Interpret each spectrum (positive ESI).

{"spectrumId": "S1", "precMz": 328.2335, "charge": "1+", "ions": [[89.0599, 100, "C4H9O2+"], [133.0863, 53, "C6H13O3+"], [311.2065, 22, "C14H31O7+ (NH3 lost)"], [59.0497, 21, "C3H7O+"], [103.0756, 16, "C5H11O2+"], [147.1021, 14, "C7H15O3+"], [191.1288, 9], [269.1365, 8], [177.1127, 8, "C8H17O4+"], [312.2102, 5], [253.1668, 5], [262.9431, 4], [206.2650, 3], [87.0444, 3], [209.1389, 3], [321.1045, 3], [313.7746, 3], [97.8579, 3]]}
Interpretation: [M+NH4]+ of C14H30O7; best candidate, uncertain: COCCOCCOCCOCCOCCOCCOC. Class: Organooxygen compounds. (p = 0.59). Retention 151 s.
Possible structures for C14H30O7 [M+NH4]+ (probability): COCCOCCOCCOCCOCCOCCOC, p=0.59; none of these, p=0.41

{"spectrumId": "S2", "precMz": 171.1859, "charge": "1+", "ions": [[100.1122, 100, "C6H14N+ (C4H9N lost)"], [142.1468, 30], [88.9527, 15], [148.9773, 11], [171.1858, 10, "C10H23N2+ (precursor)"], [130.9669, 10], [72.0811, 8, "C4H10N+ (C6H13N lost)"], [71.0495, 8], [113.1076, 7, "C6H13N2+ (C4H10 lost)"], [109.1015, 7], [128.1438, 6, "C8H18N+ (C2H5N lost)"], [101.1156, 6], [93.0700, 5, "C7H9+ (C3H14N2 lost)"], [111.0806, 5], [97.0650, 4], [125.0965, 4], [86.0966, 4, "C5H12N+ (C5H11N lost)"], [67.0547, 4, "C5H7+"]]}
Interpretation: Likely formula C10H22N2 ([M+H]+, ion C10H23N2+). (p = 0.86). Retention 153 s.

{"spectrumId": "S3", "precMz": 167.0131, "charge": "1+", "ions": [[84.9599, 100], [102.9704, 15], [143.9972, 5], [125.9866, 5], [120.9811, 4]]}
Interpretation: Reads as inorganic or metal-containing ion. (p = 0.80). Retention 153 s.

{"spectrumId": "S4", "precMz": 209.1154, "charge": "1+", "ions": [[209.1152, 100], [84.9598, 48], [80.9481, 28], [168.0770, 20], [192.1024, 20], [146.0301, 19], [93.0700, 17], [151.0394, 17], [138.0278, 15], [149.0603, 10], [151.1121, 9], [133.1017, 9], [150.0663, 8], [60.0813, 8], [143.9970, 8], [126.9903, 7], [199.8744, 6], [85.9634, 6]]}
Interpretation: Best ion formula, uncertain: C10H18NaO3+. This spectrum alone may not be enough to confirm it. Retention 155 s.

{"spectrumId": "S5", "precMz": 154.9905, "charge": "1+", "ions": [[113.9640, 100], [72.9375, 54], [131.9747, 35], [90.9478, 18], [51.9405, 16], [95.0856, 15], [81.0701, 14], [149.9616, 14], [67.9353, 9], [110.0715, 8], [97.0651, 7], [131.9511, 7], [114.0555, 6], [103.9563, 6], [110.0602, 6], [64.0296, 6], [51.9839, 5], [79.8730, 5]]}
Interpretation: Reads as inorganic or metal-containing ion. (p = 0.80). Retention 159 s.

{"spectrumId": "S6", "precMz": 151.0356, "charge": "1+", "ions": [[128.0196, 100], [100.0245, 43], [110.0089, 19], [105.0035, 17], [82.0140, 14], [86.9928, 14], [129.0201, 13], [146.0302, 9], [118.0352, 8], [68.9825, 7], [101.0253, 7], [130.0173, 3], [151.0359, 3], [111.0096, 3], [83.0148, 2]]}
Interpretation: Reads as magnesium adduct ion (MgC5H7N2O2+). (p = 0.79). Retention 159 s.

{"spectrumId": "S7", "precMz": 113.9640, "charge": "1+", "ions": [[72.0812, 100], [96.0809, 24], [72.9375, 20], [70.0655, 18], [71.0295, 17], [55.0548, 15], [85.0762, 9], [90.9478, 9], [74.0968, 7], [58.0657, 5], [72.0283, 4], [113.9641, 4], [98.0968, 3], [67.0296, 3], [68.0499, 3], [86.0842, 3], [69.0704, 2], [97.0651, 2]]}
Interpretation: Unknown. Retention 160 s.

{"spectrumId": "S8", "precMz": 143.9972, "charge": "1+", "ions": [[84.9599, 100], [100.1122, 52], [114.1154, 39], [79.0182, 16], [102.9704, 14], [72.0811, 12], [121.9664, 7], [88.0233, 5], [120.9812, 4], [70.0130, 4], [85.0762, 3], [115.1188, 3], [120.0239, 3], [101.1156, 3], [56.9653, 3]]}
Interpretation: Low-mass fragments fit 79.0182 C5H3O+. Retention 161 s.

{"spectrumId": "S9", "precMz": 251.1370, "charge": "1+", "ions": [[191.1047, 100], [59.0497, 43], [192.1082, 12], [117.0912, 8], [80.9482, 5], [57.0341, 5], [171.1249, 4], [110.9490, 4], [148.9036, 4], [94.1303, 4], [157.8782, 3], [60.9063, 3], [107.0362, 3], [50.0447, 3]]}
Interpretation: Low-mass fragments fit 117.0912 C6H13O2+, 59.0497 C3H7O+. Retention 163 s.

{"spectrumId": "S10", "precMz": 238.0789, "charge": "1+", "ions": [[238.0790, 100, "C11H10F2N3O+ (precursor)"], [169.0463, 47, "C9H7F2O+ (C2H3N3 lost)"], [127.0358, 12, "C7H5F2+"], [58.0656, 11, "C3H8N+"], [86.0966, 10], [194.1182, 9], [126.1281, 7], [121.0451, 7, "C8H6F+"], [151.0357, 6, "C9H5F2+ (C2H5N3O lost)"], [59.0497, 6, "C3H7O+"], [89.0599, 6], [193.0858, 6], [84.9599, 6], [179.0706, 5], [162.1504, 5], [127.1316, 5], [216.9510, 5], [60.0813, 5]]}
Interpretation: Best ion formula, uncertain: C11H10F2N3O+. This spectrum alone may not be enough to confirm it. (p = 0.76). Retention 164 s.
Possible structures for C11H9F2N3O [M+H]+ (probability): Fc1ccc(C2(Cn3cncn3)CO2)c(F)c1, p=0.35; none of these, p=0.65

{"spectrumId": "S11", "precMz": 194.1181, "charge": "1+", "ions": [[194.1181, 100, "C11H16NO2+ (precursor)"], [135.0443, 52, "C8H7O2+ (C3H9N lost)"], [58.0656, 22, "C3H8N+"], [130.0171, 8], [89.0598, 8], [136.0479, 7], [135.1173, 5, "C10H15+ (CHNO2 lost)"], [149.9619, 5], [172.9780, 5], [126.9723, 4], [119.9513, 3], [102.9482, 3], [131.9510, 3], [101.9405, 3], [113.9640, 3], [92.8819, 3], [137.0972, 2, "C9H13O+ (C2H3NO lost)"], [93.0700, 2, "C7H9+"]]}
Interpretation: Best ion formula, uncertain: C11H16NO2+. (p = 0.62). Retention 165 s.
Possible structures (probability): (3-carboxyphenyl)methyl-trimethylazanium, C[N+](C)(C)Cc1cccc(C(=O)O)c1 as [M]+, p=0.34; (4-carboxyphenyl)methyl-trimethylazanium, C[N+](C)(C)Cc1ccc(C(=O)O)cc1 as [M]+, p=0.12; 1,3-Benzodioxolylbutanamine, CCC(N)Cc1ccc2c(c1)OCO2 as [M+H]+, p=0.05; none of these, p=0.49

{"spectrumId": "S12", "precMz": 251.1853, "charge": "1+", "ions": [[59.0496, 100, "C3H7O+"], [117.0912, 11, "C6H13O2+"], [191.1046, 10], [80.9481, 5], [57.0340, 4, "C3H5O+"], [73.0652, 4], [86.0965, 4], [143.8452, 4], [105.9597, 3], [59.0700, 3], [51.0356, 2]]}
Interpretation: [M+H]+ of C12H26O5; best candidate, uncertain: Tetrapropylene glycol, CC(O)COC(C)COC(C)COC(C)CO. Class: Organooxygen compounds. (p = 0.50). Retention 166 s.
Possible structures for C12H26O5 [M+H]+ (probability): Tetrapropylene glycol, CC(O)COC(C)COC(C)COC(C)CO, p=0.50; CC(O)COC(C)COCC(C)OCC(C)O, p=0.06; 1-[2-[2-(2-hydroxypropoxy)propoxy]propoxy]propan-2-ol, CC(O)COCC(C)OCC(C)OCC(C)O, p=0.05; CC(O)COCC(C)OC(C)COCC(C)O, p=0.05; 3-[3-[3-(3-hydroxypropoxy)propoxy]propoxy]propan-1-ol, OCCCOCCCOCCCOCCCO, p=0.05; none of these, p=0.29

{"spectrumId": "S13", "precMz": 143.1546, "charge": "1+", "ions": [[84.9599, 100], [114.1154, 64], [100.1122, 54, "C6H14N+ (C2H5N lost)"], [102.9704, 15], [72.0811, 15, "C4H10N+ (C4H9N lost)"], [143.1546, 10, "C8H19N2+ (precursor)"], [121.9664, 9], [85.0762, 6, "C4H9N2+ (C4H10 lost)"], [120.0239, 5], [120.9811, 4], [115.1188, 4], [101.1157, 3], [101.0711, 3], [125.9865, 3], [56.9653, 2], [79.0181, 2], [98.0965, 2], [98.0601, 2]]}
Interpretation: Likely formula C8H18N2 ([M+H]+, ion C8H19N2+). (p = 0.75). Retention 167 s.

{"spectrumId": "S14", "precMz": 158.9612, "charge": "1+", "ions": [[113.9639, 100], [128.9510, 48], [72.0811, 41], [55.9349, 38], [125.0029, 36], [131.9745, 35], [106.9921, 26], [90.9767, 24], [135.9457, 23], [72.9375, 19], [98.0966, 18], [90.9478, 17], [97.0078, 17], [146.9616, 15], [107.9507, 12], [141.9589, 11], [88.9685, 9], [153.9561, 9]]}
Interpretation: Reads as inorganic or metal-containing ion. (p = 0.80). Retention 167 s.

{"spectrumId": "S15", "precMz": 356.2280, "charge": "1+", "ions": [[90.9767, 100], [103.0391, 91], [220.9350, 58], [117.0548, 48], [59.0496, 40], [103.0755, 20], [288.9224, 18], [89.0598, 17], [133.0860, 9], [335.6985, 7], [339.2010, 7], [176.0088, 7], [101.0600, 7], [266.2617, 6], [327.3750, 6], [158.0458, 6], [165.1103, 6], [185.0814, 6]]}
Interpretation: Low-mass fragments fit 133.0860 C6H13O3+, 117.0548 C5H9O3+, 103.0755 C5H11O2+, 103.0391 C4H7O3+, 101.0600 C5H9O2+, 89.0598 C4H9O2+, 59.0496 C3H7O+. Retention 168 s.

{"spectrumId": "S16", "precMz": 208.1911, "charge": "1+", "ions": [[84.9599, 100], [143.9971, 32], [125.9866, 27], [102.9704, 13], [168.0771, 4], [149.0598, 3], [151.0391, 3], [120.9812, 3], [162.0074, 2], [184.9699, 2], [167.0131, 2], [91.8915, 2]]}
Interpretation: Best ion formula, uncertain: C10H26NO3+. This spectrum alone may not be enough to confirm it. Much of the strong signal is not assigned to this ion. Retention 170 s.

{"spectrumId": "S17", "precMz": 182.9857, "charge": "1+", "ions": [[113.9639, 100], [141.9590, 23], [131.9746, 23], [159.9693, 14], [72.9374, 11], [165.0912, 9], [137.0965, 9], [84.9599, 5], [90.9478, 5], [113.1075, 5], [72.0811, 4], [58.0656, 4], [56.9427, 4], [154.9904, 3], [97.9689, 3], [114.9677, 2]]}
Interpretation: Reads as inorganic or metal-containing ion. (p = 0.80). Retention 171 s.

{"spectrumId": "S18", "precMz": 864.4108, "charge": "1+", "ions": [[86.0966, 100, "C5H12N+"], [235.1079, 97, "C12H15N2O3+"], [263.1031, 68, "C13H15N2O4+"], [120.0812, 29, "C8H10N+"], [118.0865, 27, "C5H12NO2+"], [91.8928, 24], [201.0875, 21, "C8H13N2O4+"], [175.1082, 17, "C7H15N2O3+"], [72.0811, 17, "C4H10N+"], [91.8895, 14], [376.1862, 14, "C17H24N6O4+•"], [169.0613, 13, "C7H9N2O3+"], [236.1121, 12], [115.0506, 11, "C4H7N2O2+"], [185.1289, 11, "C9H17N2O2+"], [102.0549, 11, "C4H8NO2+"], [289.1512, 10, "C11H21N4O5+"], [447.2247, 9]]}
Interpretation: Likely formula C38H57N9O14 ([M+H]+, ion C38H58N9O14+). (p = 0.74). Retention 173 s.
Possible structures for C38H57N9O14 [M+H]+ (probability): CC(C)CC(NC(=O)C(Cc1ccccc1)NC(=O)C(N)CC(=O)O)C(=O)NC(C)C(=O)NC(CCC(=O)O)C(=O)NCC(=O)NCC(=O)NCC(=O)NC(C(=O)O)C(C)C (in silico), p=0.17; none of these, p=0.83

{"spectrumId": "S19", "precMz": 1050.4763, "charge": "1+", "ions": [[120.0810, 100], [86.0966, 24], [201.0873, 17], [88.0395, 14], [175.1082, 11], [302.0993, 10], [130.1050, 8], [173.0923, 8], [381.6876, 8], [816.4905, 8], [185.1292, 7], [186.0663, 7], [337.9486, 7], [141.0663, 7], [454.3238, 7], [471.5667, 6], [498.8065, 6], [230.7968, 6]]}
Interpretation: Low-mass fragments fit 173.0923 C7H13N2O3+, 141.0663 C6H9N2O2+, 120.0810 C8H10N+, 88.0395 C3H6NO2+, 86.0966 C5H12N+. Retention 173 s.

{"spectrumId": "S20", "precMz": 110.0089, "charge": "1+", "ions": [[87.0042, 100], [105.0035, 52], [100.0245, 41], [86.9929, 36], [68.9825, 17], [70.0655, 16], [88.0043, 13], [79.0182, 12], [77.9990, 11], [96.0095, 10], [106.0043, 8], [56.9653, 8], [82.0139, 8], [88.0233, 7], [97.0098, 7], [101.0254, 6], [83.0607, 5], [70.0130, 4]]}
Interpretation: Reads as magnesium adduct ion (MgC3H4NO2+). (p = 0.94). Retention 173 s.

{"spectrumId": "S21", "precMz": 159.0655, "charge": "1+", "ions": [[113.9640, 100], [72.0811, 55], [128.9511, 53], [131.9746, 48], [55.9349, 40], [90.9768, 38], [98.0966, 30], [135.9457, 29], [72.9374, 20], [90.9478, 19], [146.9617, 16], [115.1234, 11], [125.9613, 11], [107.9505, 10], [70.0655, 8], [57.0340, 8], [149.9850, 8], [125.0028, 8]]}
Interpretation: The ion is C7H11O4+. A better scan would help confirm this. Much of the strong signal is not assigned to this ion. Retention 176 s.

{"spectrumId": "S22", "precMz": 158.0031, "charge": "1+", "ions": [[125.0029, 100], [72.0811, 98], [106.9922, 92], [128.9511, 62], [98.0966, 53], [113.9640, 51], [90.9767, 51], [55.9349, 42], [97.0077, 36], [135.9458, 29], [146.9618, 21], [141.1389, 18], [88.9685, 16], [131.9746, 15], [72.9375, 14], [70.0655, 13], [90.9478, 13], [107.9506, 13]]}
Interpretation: Not annotated. Retention 185 s.

{"spectrumId": "S23", "precMz": 171.1859, "charge": "1+", "ions": [[100.1122, 100, "C6H14N+ (C4H9N lost)"], [142.1469, 32], [89.0711, 13], [171.1859, 11, "C10H23N2+ (precursor)"], [88.9527, 10], [113.1075, 10, "C6H13N2+ (C4H10 lost)"], [72.0811, 9, "C4H10N+ (C6H13N lost)"], [72.0448, 8], [101.1156, 6], [86.0965, 5, "C5H12N+ (C5H11N lost)"], [128.1438, 5, "C8H18N+ (C2H5N lost)"], [148.9774, 5], [130.9668, 3], [55.0548, 2], [148.0278, 2]]}
Interpretation: Likely formula C10H22N2 ([M+H]+, ion C10H23N2+). (p = 0.89). Retention 186 s.
Possible structures for C10H22N2 [M+H]+ (probability): N,N,N',N'-tetraethylethene-1,2-diamine, CCN(C=CN(CC)CC)CC, p=0.17; none of these, p=0.83

{"spectrumId": "S24", "precMz": 143.1547, "charge": "1+", "ions": [[84.9599, 100], [114.1154, 93], [100.1122, 75, "C6H14N+ (C2H5N lost)"], [72.0812, 19, "C4H10N+ (C4H9N lost)"], [143.1546, 14, "C8H19N2+ (precursor)"], [102.9704, 13], [85.0762, 9, "C4H9N2+ (C4H10 lost)"], [121.9665, 7], [115.1187, 6], [120.9811, 5], [101.1156, 5], [79.0182, 4], [120.0238, 4], [113.1076, 3]]}
Interpretation: Likely formula C8H18N2 ([M+H]+, ion C8H19N2+). (p = 0.75). Retention 188 s.

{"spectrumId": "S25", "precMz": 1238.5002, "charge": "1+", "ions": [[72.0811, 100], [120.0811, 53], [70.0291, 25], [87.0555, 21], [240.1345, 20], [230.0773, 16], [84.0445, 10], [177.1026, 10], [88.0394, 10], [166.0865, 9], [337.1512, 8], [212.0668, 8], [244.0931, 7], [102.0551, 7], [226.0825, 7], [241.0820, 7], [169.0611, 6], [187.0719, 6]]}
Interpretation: Low-mass fragments fit 169.0611 C7H9N2O3+, 166.0865 C9H12NO2+, 120.0811 C8H10N+, 102.0551 C4H8NO2+, 88.0394 C3H6NO2+, 87.0555 C3H7N2O+, 84.0445 C4H6NO+, 72.0811 C4H10N+, 70.0291 C3H4NO+. Retention 189 s.

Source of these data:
Organism or sample type: Homo sapiens
Acquired on: Q Exactive
Sample: material: serum
Data set: U19 T1000 Serum Untargeted Metabolomics
